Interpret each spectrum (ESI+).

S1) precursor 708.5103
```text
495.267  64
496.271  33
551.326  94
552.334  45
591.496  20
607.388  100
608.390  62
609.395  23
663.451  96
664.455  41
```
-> Neutral losses: C2H7N to 663.451. Formula: undetermined. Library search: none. Eluted at 12.9 min.

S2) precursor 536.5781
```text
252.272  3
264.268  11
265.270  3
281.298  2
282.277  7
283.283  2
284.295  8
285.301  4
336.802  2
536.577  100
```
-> Ion formula probably C36H74NO+. A better scan would help confirm this. Eluted at 12.5 min.

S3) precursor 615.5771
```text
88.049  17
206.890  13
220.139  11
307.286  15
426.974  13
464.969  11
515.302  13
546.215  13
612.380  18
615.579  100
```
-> Ion formula probably C38H76N2NaO2+. This ion alone may not settle the call. Eluted at 13.1 min.

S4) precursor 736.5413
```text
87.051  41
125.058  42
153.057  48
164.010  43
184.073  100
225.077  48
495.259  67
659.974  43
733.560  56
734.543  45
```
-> Formula: undetermined. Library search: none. Eluted at 13.0 min.

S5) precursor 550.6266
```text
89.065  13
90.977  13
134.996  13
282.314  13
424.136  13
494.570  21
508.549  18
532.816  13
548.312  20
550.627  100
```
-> Ion formula probably C38H80N+. Much of the strong signal is not assigned to this ion. Eluted at 13.1 min.

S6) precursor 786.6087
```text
86.102  17
124.090  14
164.010  27 C4H7NO4P+
184.075  100 C12H10NO+
239.091  14 C12H15O5+
463.233  15
600.509  15 C35H71NO4P+
610.568  19
647.489  20
784.594  20
```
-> Ion formula probably C44H85NO8P+. Likely class: Glycerophospholipids. A better scan would help confirm this. Eluted at 12.5 min.

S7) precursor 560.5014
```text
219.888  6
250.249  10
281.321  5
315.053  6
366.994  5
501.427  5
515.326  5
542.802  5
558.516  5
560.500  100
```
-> Composition C34H67NNaO3+; not identified further. This ion alone may not settle the call. Eluted at 12.6 min.

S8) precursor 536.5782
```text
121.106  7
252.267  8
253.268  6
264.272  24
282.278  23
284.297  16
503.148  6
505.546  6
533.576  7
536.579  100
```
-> Ion formula probably C36H74NO+. Eluted at 13.0 min.

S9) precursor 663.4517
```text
264.265  19
439.202  27 C26H32O4P+
440.203  17
495.264  100 C30H40O4P+
496.266  43
551.326  79 C34H48O4P+
552.338  20
593.504  21
607.386  37 C38H56O4P+
608.393  23
```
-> [M+H]+ of C42H63O4P; a weak lead is Tris(2,4-di-tert-butylphenyl)phosphate, CC(C)(C)c1ccc(OP(=O)(Oc2ccc(C(C)(C)C)cc2C(C)(C)C)Oc2ccc(C(C)(C)C)cc2C(C)(C)C)c(C(C)(C)C)c1 or something close to it. Likely class: Organic phosphoric acids and derivatives. Eluted at 12.9 min.
Ranked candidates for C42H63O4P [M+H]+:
- Tris(2,4-di-tert-butylphenyl)phosphate, CC(C)(C)c1ccc(OP(=O)(Oc2ccc(C(C)(C)C)cc2C(C)(C)C)Oc2ccc(C(C)(C)C)cc2C(C)(C)C)c(C(C)(C)C)c1 0.43
- tris(2,6-ditert-butylphenyl) phosphate, CC(C)(C)c1cccc(C(C)(C)C)c1OP(=O)(Oc1c(C(C)(C)C)cccc1C(C)(C)C)Oc1c(C(C)(C)C)cccc1C(C)(C)C 0.06
- other 0.51

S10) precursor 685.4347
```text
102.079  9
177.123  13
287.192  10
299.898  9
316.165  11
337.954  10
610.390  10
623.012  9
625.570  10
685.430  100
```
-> Composition C42H63NaO4P+; not identified further. This ion alone may not settle the call. Eluted at 12.8 min.

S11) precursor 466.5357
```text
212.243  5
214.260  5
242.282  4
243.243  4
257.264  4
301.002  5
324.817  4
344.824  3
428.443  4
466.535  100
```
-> Ion formula probably C32H68N+. A better scan would help confirm this. Eluted at 13.0 min.

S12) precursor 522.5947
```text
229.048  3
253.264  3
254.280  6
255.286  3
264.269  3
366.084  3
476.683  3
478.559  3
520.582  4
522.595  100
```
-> Ion formula probably C36H76N+. A better scan would help confirm this. Eluted at 12.9 min.

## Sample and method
Study organism: Homo sapiens
Instrument: maXis
Preparation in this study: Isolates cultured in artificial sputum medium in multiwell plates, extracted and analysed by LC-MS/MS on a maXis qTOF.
Material: culture
Medium: artificial sputum medium
Study: CF Strains ASM Media
